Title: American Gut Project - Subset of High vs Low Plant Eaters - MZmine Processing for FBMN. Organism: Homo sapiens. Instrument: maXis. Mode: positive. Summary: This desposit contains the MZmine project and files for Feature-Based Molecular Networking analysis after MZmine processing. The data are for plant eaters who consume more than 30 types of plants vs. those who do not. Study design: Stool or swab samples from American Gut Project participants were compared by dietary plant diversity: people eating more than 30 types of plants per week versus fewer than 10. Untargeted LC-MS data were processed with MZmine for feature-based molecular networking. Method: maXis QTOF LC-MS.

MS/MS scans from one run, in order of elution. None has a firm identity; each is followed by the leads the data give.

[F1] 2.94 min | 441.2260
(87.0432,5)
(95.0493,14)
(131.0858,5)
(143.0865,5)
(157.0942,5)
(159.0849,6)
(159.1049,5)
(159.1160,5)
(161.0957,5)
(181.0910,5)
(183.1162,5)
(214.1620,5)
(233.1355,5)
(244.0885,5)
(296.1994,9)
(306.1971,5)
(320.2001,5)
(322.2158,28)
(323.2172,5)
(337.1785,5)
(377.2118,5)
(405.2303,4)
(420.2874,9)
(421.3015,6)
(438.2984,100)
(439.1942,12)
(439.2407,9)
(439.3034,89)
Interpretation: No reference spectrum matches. No confident formula. Low-mass fragments fit 131.0858 C10H11+, 95.0493 C6H7O+.

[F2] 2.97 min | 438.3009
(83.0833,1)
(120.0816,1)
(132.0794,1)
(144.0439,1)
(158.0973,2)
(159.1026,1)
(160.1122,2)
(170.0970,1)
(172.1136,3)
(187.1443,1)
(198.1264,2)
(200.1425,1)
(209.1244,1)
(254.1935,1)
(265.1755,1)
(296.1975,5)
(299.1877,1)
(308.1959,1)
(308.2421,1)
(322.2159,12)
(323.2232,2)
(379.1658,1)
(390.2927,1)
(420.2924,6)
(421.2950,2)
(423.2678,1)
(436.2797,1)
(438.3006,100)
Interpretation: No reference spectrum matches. No confident formula. Low-mass fragments fit 160.1122 C11H14N+.

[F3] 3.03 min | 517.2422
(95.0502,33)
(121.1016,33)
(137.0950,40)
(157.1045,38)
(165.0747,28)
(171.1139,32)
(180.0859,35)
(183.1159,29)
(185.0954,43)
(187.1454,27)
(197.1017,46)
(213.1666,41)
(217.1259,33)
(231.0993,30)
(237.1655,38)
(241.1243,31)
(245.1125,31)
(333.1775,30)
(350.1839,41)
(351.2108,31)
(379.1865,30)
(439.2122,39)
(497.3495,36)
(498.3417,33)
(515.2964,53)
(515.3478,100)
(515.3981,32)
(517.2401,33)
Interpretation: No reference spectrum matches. No confident formula. Low-mass fragments fit 121.1016 C9H13+.

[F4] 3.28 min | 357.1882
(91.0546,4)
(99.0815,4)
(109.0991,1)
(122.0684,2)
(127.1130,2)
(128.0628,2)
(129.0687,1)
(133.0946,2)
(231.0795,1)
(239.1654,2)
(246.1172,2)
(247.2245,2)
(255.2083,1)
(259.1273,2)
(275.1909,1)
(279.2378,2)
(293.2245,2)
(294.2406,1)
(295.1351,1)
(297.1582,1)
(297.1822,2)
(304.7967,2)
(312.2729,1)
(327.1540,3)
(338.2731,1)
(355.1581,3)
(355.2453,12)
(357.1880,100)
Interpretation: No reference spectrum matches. No confident formula. Low-mass fragments fit 129.0687 C10H9+, 91.0546 C7H7+.

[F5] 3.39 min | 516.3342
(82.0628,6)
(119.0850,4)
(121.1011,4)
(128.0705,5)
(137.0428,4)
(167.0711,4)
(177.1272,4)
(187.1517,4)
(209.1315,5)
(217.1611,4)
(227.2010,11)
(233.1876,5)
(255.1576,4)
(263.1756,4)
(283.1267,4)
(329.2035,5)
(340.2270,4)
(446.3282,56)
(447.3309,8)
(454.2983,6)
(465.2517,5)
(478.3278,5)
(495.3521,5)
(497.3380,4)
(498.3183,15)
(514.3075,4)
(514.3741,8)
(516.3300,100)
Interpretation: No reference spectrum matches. No confident formula. Low-mass fragments fit 128.0705 C6H10NO2+, 121.1011 C9H13+, 119.0850 C9H11+.

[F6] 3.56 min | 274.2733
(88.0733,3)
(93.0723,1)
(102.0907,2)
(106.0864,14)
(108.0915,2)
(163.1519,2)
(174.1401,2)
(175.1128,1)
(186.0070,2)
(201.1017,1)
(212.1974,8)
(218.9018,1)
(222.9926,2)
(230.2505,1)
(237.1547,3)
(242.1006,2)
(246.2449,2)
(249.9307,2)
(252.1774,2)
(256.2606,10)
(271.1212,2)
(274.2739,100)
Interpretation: The ion is C16H36NO2+.

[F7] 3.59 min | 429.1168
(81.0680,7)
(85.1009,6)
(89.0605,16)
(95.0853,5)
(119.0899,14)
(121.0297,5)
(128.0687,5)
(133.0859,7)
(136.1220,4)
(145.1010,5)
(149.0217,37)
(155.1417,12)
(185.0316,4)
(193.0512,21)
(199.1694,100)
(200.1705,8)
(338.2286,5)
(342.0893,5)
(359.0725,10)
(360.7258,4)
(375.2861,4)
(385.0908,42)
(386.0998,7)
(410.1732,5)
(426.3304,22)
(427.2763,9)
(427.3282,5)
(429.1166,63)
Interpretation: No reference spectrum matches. No confident formula. Low-mass fragments fit 133.0859 C6H13O3+, 95.0853 C7H11+, 89.0605 C4H9O2+, 85.1009 C6H13+.

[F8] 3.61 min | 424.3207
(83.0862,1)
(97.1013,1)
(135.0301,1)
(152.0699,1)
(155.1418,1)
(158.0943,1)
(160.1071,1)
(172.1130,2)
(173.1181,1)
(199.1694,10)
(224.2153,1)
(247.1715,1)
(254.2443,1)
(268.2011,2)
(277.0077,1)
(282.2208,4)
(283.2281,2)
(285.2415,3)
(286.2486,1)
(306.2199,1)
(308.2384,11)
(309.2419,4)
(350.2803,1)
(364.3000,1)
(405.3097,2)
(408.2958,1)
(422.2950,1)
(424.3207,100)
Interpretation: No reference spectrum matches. No confident formula. Precursor loses C2H4O2 to 364.3000. Low-mass fragments fit 160.1071 C6H14N3O2+, 97.1013 C7H13+, 83.0862 C6H11+.

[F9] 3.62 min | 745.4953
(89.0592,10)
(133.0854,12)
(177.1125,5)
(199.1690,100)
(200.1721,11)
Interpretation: [M+H]+ of C36H72O15; best candidate, uncertain: CCCCCCCCCC(=O)OCCOCCOCCOCCOCCOCCOCCOCCOCCOCCOCCOCCOCCO. Likely class: Fatty Acyls. (p = 0.68).
Structure candidates for C36H72O15 [M+H]+, most likely first: CCCCCCCCCC(=O)OCCOCCOCCOCCOCCOCCOCCOCCOCCOCCOCCOCCOCCO: 68% | other: 32%
Peaks: 199.1690 C12H23O2+ | 177.1125 C8H17O4+ | 133.0854 C6H13O3+ | 89.0592 C4H9O2+

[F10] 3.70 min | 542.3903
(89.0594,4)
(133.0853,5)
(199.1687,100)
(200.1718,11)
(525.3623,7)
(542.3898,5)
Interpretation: Likely CCCCCCCCCC(=O)OCCOCCOCCOCCOCCOCCOCCOCCO (C26H52O10, [M+NH4]+). Likely class: Fatty Acyls. (p = 0.71).
Structure candidates for C26H52O10 [M+NH4]+, most likely first: CCCCCCCCCC(=O)OCCOCCOCCOCCOCCOCCOCCOCCO: 71% | other: 29%
Peaks: 542.3898 precursor | 525.3623 C26H53O10+ (loss of NH3) | 199.1687 C12H23O2+ from *CCOC(=O)CCCCCCCCC | 133.0853 C6H13O3+ from *CCOCCOCCO | 89.0594 C4H9O2+ from *CCOCCO

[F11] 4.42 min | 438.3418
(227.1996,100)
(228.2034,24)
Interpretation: Likely CCCCCCCCCCCC(=O)OCCOCCOCCOCCOCCO or a close isomer (C22H44O7, [M+NH4]+). Likely class: Fatty Acyls. (p = 0.75).
Structure candidates for C22H44O7 [M+NH4]+, most likely first: CCCCCCCCCCCC(=O)OCCOCCOCCOCCOCCO: 75% | other: 25%
Peaks: 227.1996 C14H27O2+

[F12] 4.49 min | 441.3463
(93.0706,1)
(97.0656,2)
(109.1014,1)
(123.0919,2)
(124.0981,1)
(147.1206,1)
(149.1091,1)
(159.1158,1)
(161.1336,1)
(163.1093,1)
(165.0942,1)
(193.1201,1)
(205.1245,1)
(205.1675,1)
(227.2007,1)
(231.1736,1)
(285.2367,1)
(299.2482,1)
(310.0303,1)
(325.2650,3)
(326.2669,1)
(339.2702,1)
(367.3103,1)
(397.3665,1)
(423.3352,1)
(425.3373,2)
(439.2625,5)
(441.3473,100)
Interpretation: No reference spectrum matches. No confident formula. Precursor loses H2O to 423.3352. Low-mass fragments fit 159.1158 C12H15+, 123.0919 C7H11N2+, 109.1014 C8H13+, 93.0706 C7H9+.

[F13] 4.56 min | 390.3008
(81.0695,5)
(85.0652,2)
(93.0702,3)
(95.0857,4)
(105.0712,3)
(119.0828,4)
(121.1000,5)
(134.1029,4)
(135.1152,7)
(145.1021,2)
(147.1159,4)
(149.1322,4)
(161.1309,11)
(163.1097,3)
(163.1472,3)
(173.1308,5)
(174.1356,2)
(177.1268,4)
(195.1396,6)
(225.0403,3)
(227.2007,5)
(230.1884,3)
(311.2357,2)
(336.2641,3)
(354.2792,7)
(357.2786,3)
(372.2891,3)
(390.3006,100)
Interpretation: Ion formula probably C24H40NO3+. (p = 0.87).
Peaks: 390.3006 precursor | 372.2891 C24H38NO2+ (loss of H2O) | 354.2792 C24H36NO+ (loss of 2 H2O) | 336.2641 C21H36O3+• | 311.2357 C22H31O+ (loss of C2H9NO2) | 230.1884 C16H24N+ | 227.2007 C14H27O2+ | 177.1268 C12H17O+ | 173.1308 C13H17+ | 163.1472 C12H19+ | 161.1309 C12H17+ | 149.1322 C11H17+ | 147.1159 C11H15+ | 121.1000 C9H13+ | 95.0857 C7H11+ | 93.0702 C7H9+ | 85.0652 C5H9O+ | 81.0695 C6H9+

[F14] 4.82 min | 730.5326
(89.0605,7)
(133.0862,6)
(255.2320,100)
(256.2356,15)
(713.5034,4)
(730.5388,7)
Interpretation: Likely CCCCCCCCCCCCCC(=O)OCCOCCOCCOCCOCCOCCOCCOCCOCCOCCOCCO or a close isomer (C36H72O13, [M+NH4]+). Likely class: Fatty Acyls. (p = 0.72).
Structure candidates for C36H72O13 [M+NH4]+, most likely first: CCCCCCCCCCCCCC(=O)OCCOCCOCCOCCOCCOCCOCCOCCOCCOCCOCCO: 72% | other: 28%
Peaks: 713.5034 C36H73O13+ (loss of NH3) | 255.2320 C16H31O2+ | 133.0862 C6H13O3+

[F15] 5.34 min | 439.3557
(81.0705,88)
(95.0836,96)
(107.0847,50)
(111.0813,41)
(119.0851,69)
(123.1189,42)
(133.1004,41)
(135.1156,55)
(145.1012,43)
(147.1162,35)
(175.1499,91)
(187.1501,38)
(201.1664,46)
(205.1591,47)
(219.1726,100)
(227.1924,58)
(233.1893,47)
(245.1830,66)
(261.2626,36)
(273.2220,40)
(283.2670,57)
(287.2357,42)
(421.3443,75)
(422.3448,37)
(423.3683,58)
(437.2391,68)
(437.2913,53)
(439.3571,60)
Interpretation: The ion is C30H47O2+.

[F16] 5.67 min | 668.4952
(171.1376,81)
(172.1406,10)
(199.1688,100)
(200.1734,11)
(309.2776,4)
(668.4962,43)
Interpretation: [M+NH4]+ of C34H66O11; best candidate, uncertain: CCCCCCCCCC(=O)OCCOCCOCCOCCOCCOCCOCCOCCOC(=O)CCCCCCC. (p = 0.51).
Structure candidates for C34H66O11 [M+NH4]+, most likely first: CCCCCCCCCC(=O)OCCOCCOCCOCCOCCOCCOCCOCCOC(=O)CCCCCCC: 51% | CCCCCCCCCC(=O)OCCOCCOCCOCCOCCOCCOCCOCCOC(=O)C(CC)CCCC: 18% | other: 31%
Peaks: 668.4962 precursor | 309.2776 C20H37O2+ | 199.1688 C12H23O2+ | 171.1376 C10H19O2+

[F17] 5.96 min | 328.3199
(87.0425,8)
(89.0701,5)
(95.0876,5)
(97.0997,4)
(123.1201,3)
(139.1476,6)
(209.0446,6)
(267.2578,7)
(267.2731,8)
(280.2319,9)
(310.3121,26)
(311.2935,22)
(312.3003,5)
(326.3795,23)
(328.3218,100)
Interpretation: The ion is C20H42NO2+.

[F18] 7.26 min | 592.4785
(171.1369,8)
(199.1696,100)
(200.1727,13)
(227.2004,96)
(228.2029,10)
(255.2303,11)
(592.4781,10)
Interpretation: Ion formula probably C32H66NO8+. This ion alone may not settle the call. (p = 0.80).
Peaks: 592.4781 precursor | 255.2303 C16H31O2+ | 227.2004 C14H27O2+ | 199.1696 C12H23O2+ | 171.1369 C10H19O2+

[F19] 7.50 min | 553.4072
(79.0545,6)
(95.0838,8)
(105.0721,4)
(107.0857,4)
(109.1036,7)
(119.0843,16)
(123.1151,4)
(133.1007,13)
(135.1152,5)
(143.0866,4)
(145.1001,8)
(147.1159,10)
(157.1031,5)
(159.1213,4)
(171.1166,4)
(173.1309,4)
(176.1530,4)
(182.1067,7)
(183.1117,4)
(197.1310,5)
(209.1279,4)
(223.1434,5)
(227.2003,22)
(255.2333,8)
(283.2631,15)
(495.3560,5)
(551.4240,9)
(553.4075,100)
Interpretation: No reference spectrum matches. No confident formula. Low-mass fragments fit 171.1166 C13H15+, 147.1159 C11H15+, 145.1001 C11H13+, 133.1007 C10H13+, 107.0857 C8H11+, 79.0545 C6H7+.
